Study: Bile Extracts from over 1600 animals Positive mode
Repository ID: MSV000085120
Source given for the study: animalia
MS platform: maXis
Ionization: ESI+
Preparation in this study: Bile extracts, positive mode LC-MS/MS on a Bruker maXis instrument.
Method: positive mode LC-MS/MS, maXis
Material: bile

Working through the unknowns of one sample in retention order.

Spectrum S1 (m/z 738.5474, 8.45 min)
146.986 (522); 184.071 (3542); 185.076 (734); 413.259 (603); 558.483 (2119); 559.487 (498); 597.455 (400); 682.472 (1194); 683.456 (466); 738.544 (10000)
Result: A weak lead: PC O-34:5, C42H76NO7P, [M+H]+. A better scan would help confirm this.
Peaks: 738.544 precursor; 682.472 C38H69NO7P+ loss of C4H8; 558.483 C36H64NO3+; 184.071 C5H15NO4P+

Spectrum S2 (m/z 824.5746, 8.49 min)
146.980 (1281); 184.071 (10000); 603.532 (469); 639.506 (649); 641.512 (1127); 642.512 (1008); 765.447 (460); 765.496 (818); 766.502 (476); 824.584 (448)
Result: Best ion formula, uncertain: C46H83NO9P+. A better scan would help confirm this.
Peaks: 824.584 precursor; 766.502 C42H73NO9P+ loss of C4H10; 765.496 C43H74O9P+ loss of C3H9N; 603.532 C39H71O4+; 184.071 C5H15NO4P+

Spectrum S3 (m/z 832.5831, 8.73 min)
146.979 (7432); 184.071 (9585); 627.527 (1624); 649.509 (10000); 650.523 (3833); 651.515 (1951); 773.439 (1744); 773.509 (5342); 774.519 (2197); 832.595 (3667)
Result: Best ion formula, uncertain: C46H84NNaO8P+. Class: Glycerophospholipids.
Peaks: 773.509 C43H75NaO8P+ loss of C3H9N

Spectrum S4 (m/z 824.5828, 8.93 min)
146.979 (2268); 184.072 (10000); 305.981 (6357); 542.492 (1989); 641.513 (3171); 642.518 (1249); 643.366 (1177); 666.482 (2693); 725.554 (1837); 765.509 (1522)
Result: Likely formula C46H82NO9P ([M+H]+, ion C46H83NO9P+). Class: Glycerophospholipids. A better scan would help confirm this.
Peaks: 765.509 C43H74O9P+ loss of C3H9N; 666.482 C38H69NO6P+; 542.492 C36H64NO2+; 184.072 C5H15NO4P+

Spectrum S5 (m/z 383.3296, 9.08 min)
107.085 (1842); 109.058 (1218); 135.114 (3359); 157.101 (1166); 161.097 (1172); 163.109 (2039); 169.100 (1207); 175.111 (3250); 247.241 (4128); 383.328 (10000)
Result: Composition C27H43O+; not identified further. A better scan would help confirm this.

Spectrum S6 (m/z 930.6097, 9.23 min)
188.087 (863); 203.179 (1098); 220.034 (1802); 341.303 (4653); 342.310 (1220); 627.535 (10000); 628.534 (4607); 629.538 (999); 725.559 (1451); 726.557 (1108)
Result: Likely formula C49H88NO13P ([M+H]+, ion C49H89NO13P+).
Ranked candidates for C49H88NO13P [M+H]+: 30% CCCCCC=CCC=CCC=CCC=CCCCC(=O)OC(COC(=O)CCCCCCCCCCCCCCCCC)COP(=O)(O)OCCNCC1(O)OCC(O)C(O)C1O; 70% none of these
Peaks: 628.534 C37H75NO4P+; 627.535 C41H71O4+; 341.303 C21H41O3+; 220.034 C7H11NO5P+; 203.179 C15H23+

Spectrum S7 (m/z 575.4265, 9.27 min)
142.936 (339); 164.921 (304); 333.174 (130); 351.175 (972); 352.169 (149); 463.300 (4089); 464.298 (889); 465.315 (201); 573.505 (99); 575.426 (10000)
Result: Best ion formula, uncertain: C33H60NaO6+. A better scan would help confirm this.
Ranked candidates for C33H60O6 [M+Na]+: 9% tris(2-ethylhexyl) cyclohexane-1,2,4-tricarboxylate, CCCCC(CC)COC(=O)C1CCC(C(=O)OCC(CC)CCCC)C(C(=O)OCC(CC)CCCC)C1; 4% tris(2-ethylhexyl) cyclohexane-1,3,5-tricarboxylate, CCCCC(CC)COC(=O)C1CC(C(=O)OCC(CC)CCCC)CC(C(=O)OCC(CC)CCCC)C1; 4% tris(6-methylheptyl) cyclohexane-1,2,4-tricarboxylate, CC(C)CCCCCOC(=O)C1CCC(C(=O)OCCCCCC(C)C)C(C(=O)OCCCCCC(C)C)C1; 3% tris(6-methylheptyl) cyclohexane-1,3,5-tricarboxylate, CC(C)CCCCCOC(=O)C1CC(C(=O)OCCCCCC(C)C)CC(C(=O)OCCCCCC(C)C)C1; 3% tris(2-ethylhexyl) cyclohexane-1,2,3-tricarboxylate, CCCCC(CC)COC(=O)C1CCCC(C(=O)OCC(CC)CCCC)C1C(=O)OCC(CC)CCCC; 77% none of these
Peaks: 575.426 precursor; 463.300 C25H44NaO6+; 351.175 C17H28NaO6+

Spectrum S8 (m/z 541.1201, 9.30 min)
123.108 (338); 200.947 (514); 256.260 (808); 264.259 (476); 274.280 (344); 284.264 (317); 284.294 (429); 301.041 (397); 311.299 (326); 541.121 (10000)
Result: Likely siloxane background ion. A better scan would help confirm this.

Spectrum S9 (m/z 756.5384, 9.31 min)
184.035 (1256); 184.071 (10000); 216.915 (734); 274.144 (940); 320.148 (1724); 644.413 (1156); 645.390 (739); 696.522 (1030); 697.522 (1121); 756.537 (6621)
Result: Formula candidates: C38H79NO11P+ 0.08. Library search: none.

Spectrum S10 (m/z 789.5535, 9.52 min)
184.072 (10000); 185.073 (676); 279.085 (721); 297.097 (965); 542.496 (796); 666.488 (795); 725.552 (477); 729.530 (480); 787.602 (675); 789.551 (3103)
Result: A weak lead: SM 40:8;O3, C45H77N2O7P, [M+H]+.
Peaks: 789.551 precursor; 729.530 C43H74N2O5P+ loss of C2H4O2; 666.488 C38H69NO6P+; 184.072 C5H15NO4P+

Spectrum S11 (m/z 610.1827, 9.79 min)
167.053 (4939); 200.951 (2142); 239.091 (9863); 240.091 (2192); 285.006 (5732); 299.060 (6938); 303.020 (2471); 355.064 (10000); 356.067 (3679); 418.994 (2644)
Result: Likely siloxane background ion.

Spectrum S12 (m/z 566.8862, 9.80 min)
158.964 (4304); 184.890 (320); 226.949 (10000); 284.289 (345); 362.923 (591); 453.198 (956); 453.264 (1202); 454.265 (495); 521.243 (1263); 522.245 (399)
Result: Likely inorganic or metal-containing ion.

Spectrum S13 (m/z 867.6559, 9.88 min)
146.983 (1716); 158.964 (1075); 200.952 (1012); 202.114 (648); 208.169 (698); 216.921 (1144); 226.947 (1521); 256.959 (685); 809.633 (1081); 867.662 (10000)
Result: Best ion formula, uncertain: C49H92N2O8P+.
Peaks: 867.662 precursor; 809.633 C48H90O7P+ loss of CH2N2O; 208.169 C13H22NO+; 146.983 C4H4O4P+

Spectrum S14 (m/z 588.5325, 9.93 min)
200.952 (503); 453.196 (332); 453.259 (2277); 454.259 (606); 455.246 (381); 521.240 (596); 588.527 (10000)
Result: Best ion formula, uncertain: C38H70NO3+. A better scan would help confirm this.

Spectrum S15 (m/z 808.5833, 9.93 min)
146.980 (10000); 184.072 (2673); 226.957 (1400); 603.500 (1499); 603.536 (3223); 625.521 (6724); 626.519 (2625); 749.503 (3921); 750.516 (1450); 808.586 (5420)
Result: Composition C44H84NNaO8P+; not identified further.
Peaks: 808.586 precursor; 749.503 C41H75NaO8P+ loss of C3H9N; 603.536 C39H71O4+; 146.980 C2H5NaO4P+

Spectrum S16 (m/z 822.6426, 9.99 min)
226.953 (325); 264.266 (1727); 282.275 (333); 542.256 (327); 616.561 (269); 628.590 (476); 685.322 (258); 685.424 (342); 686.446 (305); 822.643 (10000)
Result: A weak lead: HexCer 40:1;O3, C46H89NO9, [M+Na]+.
Peaks: 822.643 precursor; 282.275 C18H36NO+

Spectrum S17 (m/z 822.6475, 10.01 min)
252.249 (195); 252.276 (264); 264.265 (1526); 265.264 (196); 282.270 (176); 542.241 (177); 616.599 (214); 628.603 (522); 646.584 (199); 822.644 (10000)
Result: A weak lead: HexCer 40:1;O3, C46H89NO9, [M+Na]+. A better scan would help confirm this.
Peaks: 822.644 precursor; 628.603 C42H78NO2+

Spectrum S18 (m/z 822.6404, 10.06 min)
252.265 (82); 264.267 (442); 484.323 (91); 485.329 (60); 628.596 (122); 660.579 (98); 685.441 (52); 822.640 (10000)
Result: A weak lead: HexCer 40:1;O3, C46H89NO9, [M+Na]+. This ion alone may not settle the call.
Peaks: 822.640 precursor; 252.265 C17H34N+

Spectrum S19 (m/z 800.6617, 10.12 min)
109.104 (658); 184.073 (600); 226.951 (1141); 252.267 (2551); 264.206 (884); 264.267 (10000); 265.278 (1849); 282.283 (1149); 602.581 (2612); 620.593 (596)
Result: Likely the lipid HexCer 40:1;O3 (C46H89NO9, [M+H]+).
Peaks: 620.593 C40H78NO3+; 602.581 C40H76NO2+; 264.267 C18H34N+; 252.267 C17H34N+; 184.073 C12H10NO+

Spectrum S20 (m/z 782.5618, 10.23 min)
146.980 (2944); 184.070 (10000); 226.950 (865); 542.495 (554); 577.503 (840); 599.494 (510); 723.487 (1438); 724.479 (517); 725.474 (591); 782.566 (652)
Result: Best ion formula, uncertain: C42H82NNaO8P+. A better scan would help confirm this.
Peaks: 782.566 precursor; 724.479 C38H72NNaO8P+ loss of C4H10; 723.487 C39H73NaO8P+ loss of C3H9N; 542.495 C36H64NO2+; 146.980 C2H5NaO4P+

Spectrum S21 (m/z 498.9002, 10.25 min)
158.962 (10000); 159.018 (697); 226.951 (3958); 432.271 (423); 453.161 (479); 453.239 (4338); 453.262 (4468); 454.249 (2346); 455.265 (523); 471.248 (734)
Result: Likely inorganic or metal-containing ion. A better scan would help confirm this.

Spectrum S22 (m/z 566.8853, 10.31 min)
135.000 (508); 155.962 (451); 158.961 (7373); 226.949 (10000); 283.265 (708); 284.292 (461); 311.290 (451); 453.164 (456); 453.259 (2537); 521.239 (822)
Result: Likely inorganic or metal-containing ion.

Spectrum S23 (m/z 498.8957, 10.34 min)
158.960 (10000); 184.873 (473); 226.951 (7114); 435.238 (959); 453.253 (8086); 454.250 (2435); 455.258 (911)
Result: Likely inorganic or metal-containing ion. A better scan would help confirm this.

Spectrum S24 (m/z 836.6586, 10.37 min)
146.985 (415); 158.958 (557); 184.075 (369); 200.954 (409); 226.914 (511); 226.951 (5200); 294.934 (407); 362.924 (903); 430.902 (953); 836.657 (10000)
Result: Best ion formula, uncertain: C49H91NO7P+. A better scan would help confirm this.

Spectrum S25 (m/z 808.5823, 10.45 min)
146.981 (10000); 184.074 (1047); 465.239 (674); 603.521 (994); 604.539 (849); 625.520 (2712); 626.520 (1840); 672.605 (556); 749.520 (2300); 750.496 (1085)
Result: Best ion formula, uncertain: C46H83NO8P+.

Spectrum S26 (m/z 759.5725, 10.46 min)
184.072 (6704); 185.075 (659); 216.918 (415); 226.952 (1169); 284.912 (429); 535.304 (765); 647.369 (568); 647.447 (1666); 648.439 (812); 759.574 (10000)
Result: A weak lead: PC 34:2, C42H80NO8P, [M+H]+. The selected precursor is its M+1 isotope peak.

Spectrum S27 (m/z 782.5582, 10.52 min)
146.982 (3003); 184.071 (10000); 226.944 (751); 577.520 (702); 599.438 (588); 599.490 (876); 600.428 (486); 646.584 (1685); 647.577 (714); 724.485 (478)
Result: Best ion formula, uncertain: C42H82NNaO8P+. A better scan would help confirm this.
Peaks: 724.485 C38H72NNaO8P+ loss of C4H10; 646.584 C38H81NO4P+; 600.428 C31H64NNaO6P+; 577.520 C37H69O4+

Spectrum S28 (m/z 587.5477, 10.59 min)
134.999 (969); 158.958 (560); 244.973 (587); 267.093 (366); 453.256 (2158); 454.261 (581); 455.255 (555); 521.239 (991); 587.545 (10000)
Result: Likely inorganic or metal-containing ion. A better scan would help confirm this.

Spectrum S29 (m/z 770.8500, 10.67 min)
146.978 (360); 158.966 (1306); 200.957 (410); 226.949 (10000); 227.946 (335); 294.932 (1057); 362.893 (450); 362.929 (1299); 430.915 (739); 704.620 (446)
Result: Reads as salt cluster ion (C11H7O18F6Na10+).

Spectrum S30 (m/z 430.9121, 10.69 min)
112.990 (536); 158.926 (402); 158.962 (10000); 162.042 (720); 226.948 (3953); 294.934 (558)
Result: Reads as salt cluster ion (C6O6F9Na4+).
